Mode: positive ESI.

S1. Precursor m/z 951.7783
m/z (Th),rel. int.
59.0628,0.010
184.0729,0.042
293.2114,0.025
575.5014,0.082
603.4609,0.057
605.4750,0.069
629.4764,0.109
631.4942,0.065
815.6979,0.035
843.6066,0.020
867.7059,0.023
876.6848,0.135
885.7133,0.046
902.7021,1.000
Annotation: Tentative composition C59H103N2O7+. This ion alone may not settle the call. RT 8.7 min.

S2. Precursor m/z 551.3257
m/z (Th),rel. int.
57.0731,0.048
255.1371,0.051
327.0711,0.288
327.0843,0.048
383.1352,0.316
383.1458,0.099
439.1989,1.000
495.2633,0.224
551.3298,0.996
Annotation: Tentative composition C34H48O4P+. This scan alone may not settle the call. Some main peaks are unassigned, so the spectrum may be mixed. RT 5.7 min.

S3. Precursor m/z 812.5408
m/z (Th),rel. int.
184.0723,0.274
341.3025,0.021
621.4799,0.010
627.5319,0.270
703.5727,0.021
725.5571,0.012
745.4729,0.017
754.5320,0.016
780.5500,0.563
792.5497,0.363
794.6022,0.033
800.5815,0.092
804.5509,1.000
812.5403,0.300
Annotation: Composition C44H79NO10P+; not identified further. RT 5.9 min.

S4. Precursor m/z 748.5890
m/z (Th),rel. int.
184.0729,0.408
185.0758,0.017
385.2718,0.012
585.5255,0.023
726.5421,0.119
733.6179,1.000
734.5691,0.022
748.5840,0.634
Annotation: Tentative composition C41H83NO8P+. This scan alone may not settle the call. Some main peaks are unassigned, so the spectrum may be mixed. RT 7.0 min.

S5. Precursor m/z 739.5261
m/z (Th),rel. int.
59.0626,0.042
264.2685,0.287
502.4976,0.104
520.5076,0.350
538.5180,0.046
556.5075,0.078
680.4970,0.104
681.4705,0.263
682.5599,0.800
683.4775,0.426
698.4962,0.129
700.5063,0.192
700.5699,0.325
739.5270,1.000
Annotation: Tentative composition C44H71N2O7+. This ion alone may not settle the call. RT 6.2 min.

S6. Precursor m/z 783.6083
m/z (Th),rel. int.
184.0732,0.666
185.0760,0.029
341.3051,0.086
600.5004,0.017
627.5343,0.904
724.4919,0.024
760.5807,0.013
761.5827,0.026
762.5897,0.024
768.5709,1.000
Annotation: Tentative composition C45H85NO7P+. The selected precursor is its M+1 isotope peak. RT 7.1 min.

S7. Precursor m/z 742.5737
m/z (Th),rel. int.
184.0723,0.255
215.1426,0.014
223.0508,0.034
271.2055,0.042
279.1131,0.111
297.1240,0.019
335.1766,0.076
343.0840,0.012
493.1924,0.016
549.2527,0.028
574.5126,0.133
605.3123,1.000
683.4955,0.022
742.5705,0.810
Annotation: Tentative composition C42H81NO7P+. RT 7.2 min.

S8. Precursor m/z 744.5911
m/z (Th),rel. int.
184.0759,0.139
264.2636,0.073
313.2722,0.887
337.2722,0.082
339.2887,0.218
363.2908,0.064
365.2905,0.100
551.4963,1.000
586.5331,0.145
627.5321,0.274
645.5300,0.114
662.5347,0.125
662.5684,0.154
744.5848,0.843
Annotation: Formula candidates: C42H83NO7P+ 0.62. The first would be C42H82NO7P as [M+H]+. If C42H83NO7P+: assigned ions: 627.5321 C41H71O4+, 586.5331 C35H73NO3P+, 363.2908 C23H39O3+, 339.2887 C21H39O3+, 337.2722 C21H37O3+, 313.2722 C19H37O3+, 184.0759 C12H10NO+. RT 7.9 min.

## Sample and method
Organism or sample type: Homo sapiens
Sample: material: plasma
Project: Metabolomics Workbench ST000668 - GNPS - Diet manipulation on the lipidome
Keywords: Metabolomics Workbench, ST000668, MS analysis
